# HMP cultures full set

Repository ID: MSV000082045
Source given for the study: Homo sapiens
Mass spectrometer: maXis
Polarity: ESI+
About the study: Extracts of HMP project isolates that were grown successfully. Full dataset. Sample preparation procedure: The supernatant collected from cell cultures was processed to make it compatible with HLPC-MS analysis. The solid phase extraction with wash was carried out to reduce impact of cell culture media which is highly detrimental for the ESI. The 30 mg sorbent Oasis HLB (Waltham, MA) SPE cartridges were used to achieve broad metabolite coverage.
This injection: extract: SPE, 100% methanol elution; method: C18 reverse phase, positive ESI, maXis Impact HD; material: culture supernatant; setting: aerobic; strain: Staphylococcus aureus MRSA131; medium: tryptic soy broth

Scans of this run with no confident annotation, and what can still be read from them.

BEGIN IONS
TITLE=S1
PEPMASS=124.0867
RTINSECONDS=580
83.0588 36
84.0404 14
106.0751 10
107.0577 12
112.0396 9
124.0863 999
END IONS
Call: The ion is C6H10N3+. This scan alone may not settle the call.

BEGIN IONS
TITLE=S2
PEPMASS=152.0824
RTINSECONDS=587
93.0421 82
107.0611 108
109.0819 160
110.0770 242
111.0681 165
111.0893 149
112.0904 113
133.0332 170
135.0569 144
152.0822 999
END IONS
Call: Tentative composition C7H10N3O+. This scan alone may not settle the call.

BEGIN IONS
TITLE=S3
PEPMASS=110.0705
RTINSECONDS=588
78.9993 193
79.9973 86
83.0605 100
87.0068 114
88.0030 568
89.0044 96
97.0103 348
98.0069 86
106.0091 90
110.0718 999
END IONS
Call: Tentative composition C5H8N3+.

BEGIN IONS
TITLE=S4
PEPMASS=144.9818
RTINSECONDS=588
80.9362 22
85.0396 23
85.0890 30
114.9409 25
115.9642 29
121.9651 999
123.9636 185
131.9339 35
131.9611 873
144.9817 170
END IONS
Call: Likely inorganic or metal-containing ion. (p = 0.80)

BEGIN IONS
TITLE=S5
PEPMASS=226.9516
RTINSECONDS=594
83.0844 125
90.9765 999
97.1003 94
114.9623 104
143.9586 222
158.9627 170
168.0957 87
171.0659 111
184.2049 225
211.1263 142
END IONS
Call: Tentative composition C5H7O4S3+. This scan alone may not settle the call. Some main peaks are unassigned, so the spectrum may be mixed.

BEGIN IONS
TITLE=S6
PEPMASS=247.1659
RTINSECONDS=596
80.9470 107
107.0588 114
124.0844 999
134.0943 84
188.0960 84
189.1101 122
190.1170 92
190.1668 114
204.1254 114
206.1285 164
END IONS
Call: Tentative composition C11H23N2O4+.

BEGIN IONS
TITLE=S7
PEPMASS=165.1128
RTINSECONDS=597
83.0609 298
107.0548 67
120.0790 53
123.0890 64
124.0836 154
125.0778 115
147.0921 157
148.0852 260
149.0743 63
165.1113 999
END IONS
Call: Possibly a dimer of the ion at 83.0609. Neutral losses: NH3 to 148.0852. By mass alone: 83.0609 C4H7N2+. No formula scored well. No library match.

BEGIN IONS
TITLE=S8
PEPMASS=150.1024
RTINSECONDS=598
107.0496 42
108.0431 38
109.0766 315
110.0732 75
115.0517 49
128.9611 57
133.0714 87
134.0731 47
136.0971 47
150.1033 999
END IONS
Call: Tentative composition C8H12N3+.

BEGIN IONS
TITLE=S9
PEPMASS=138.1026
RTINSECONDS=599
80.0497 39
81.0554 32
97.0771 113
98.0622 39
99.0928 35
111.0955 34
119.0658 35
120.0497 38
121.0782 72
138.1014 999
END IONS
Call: The ion is C7H12N3+. This scan alone may not settle the call.

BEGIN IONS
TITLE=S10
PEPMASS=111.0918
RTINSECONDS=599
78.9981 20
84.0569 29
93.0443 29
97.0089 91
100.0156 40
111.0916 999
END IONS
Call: Tentative composition C6H11N2+.

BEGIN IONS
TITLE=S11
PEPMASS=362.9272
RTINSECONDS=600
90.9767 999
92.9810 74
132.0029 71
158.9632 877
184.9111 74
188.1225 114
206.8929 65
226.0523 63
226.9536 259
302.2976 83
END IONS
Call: Likely salt cluster ion: C2H9O10SNa6+. (p = 0.97)

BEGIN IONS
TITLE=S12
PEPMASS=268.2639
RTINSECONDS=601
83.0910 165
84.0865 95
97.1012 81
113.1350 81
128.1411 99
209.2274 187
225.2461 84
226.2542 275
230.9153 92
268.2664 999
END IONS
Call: Neutral losses: C2H2O to 226.2542. By mass alone: 97.1012 C7H13+. No formula scored well. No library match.

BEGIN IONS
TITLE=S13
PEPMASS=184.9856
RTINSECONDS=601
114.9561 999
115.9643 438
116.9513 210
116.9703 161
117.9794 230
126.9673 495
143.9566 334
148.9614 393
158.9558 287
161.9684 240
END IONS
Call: Likely inorganic or metal-containing ion. (p = 0.80)
